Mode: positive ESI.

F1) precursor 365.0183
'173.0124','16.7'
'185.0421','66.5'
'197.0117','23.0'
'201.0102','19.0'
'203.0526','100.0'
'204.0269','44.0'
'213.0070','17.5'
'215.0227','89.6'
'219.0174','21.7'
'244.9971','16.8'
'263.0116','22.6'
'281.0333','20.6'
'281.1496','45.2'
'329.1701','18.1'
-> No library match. Tentative formulas, best first: C13H9N4O7S+, score 0.12. tR 42 s.

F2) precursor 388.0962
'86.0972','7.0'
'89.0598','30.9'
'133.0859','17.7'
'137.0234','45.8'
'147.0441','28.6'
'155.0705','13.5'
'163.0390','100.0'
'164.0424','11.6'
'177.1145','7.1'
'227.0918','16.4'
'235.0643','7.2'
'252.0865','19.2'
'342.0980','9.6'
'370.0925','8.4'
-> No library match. Tentative formulas, best first: C18H18N3O5S+, score 0.71. Top candidate: [M+H]+ of C18H17N3O5S. If C18H18N3O5S+: assigned ions: 252.0865 C12H14NO5+, 163.0390 C9H7O3+, 155.0705 C8H11O3+, 147.0441 C9H7O2+, 137.0234 C7H5O3+. tR 111 s.

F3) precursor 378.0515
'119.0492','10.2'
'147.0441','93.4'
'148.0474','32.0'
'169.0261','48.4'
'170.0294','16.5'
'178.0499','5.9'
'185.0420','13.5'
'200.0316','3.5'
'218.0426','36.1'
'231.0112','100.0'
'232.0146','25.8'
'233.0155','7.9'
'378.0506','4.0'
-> Ion formula probably C15H14NaO10+. What was isolated is the M+1 isotope of that ion. Estimated probability 0.74. tR 115 s.

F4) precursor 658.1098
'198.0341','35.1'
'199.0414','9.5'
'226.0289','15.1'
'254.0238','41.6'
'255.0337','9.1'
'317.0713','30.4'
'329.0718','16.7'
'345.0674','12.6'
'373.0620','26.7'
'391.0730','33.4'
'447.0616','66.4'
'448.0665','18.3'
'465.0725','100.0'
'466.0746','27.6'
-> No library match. Tentative formulas, best first: C22H28NO22+, score 0.10. tR 130 s.

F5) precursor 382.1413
'130.0666','7.2'
'144.0826','8.8'
'169.0762','14.2' = C11H9N2+
'170.0601','100.0' = C11H8NO+
'171.0658','14.3'
'178.0522','16.2'
'179.0724','7.0'
'215.0818','45.1' = C12H11N2O2+
'221.1207','9.5'
'291.1184','7.9'
'309.1230','34.4' = C18H17N2O3+ (C2H3NO2 lost)
'310.1311','7.6'
'312.2166','18.3'
'313.2250','7.5'
-> Ion C20H20N3O5+, likely [M+H]+ of C20H19N3O5; structure open. Estimated probability 0.73. tR 181 s.

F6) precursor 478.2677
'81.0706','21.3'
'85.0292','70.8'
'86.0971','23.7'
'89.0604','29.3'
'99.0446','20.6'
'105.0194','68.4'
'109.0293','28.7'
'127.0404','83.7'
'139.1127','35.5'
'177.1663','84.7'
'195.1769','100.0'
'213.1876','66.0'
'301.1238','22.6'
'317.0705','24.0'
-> The ion is C22H40NO10+. tR 183 s.

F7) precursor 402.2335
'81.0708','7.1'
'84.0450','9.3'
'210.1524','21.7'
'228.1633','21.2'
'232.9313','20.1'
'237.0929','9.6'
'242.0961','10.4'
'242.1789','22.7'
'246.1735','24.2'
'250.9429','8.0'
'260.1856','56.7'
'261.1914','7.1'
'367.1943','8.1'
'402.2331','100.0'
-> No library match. Formula: undetermined. Fragments with one fitting formula: 84.0450 C4H6NO+, 81.0708 C6H9+. Often a marker: 84.0450 (glutamate or glutamine fragment); isomers are possible. tR 200 s.

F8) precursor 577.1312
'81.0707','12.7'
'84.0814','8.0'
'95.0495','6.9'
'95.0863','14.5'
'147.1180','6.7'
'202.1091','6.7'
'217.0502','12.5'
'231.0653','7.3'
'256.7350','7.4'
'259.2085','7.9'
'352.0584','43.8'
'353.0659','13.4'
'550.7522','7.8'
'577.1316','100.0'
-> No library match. Formula: undetermined. Fragments with one fitting formula: 147.1180 C11H15+, 95.0863 C7H11+, 84.0814 C5H10N+, 81.0707 C6H9+. Often a marker: 84.0814 (lysine or pipecolate immonium); isomers are possible. tR 235 s.

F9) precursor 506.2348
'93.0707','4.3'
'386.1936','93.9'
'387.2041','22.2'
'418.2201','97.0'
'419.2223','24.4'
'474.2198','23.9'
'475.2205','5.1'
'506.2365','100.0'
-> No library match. Tentative formulas, best first: C21H36N3O11+, score 0.15. tR 264 s.

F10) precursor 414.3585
'91.0543','3.3'
'119.0856','100.0' = C9H11+
'120.0890','7.3'
'133.0648','3.3'
'135.0806','4.0'
'254.2112','9.0' = C15H28NO2+
'286.2372','53.0' = C16H32NO3+
'287.2402','10.4'
'414.3590','8.2' = C24H48NO4+ precursor
-> Ion formula probably C24H48NO4+. Estimated probability 0.51. tR 295 s.

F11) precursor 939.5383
'497.1934','9.7'
'513.1768','14.9'
'514.1770','12.4'
'525.2133','35.4'
'526.2169','25.2' = C34H33KNO2+
'527.2123','15.7' = C33H32KN2O2+
'555.1880','22.9' = C30H32KN2O6+
'556.1944','74.8' = C30H33KN2O6+•
'557.1960','32.9'
'601.2297','94.3' = C37H33N2O6+
'602.2325','100.0'
'603.2310','49.8'
'629.2247','63.7' = C36H36KN3O5+•
'630.2283','41.4' = C37H37KNO6+
-> Ion formula probably C56H76KN4O6+. This ion alone may not settle the call. Estimated probability 0.70. tR 383 s.

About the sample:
Sample origin: Zea mays
Acquired on: Q-Exactive
Preparation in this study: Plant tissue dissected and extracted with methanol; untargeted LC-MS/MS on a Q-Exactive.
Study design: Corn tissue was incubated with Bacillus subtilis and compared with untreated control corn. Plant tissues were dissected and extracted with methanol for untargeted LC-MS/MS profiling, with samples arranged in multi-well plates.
Material: corn plant tissue
Treatment: untreated control
Extract: methanol
Project: Corn-Bacillus Interaction V
Tags: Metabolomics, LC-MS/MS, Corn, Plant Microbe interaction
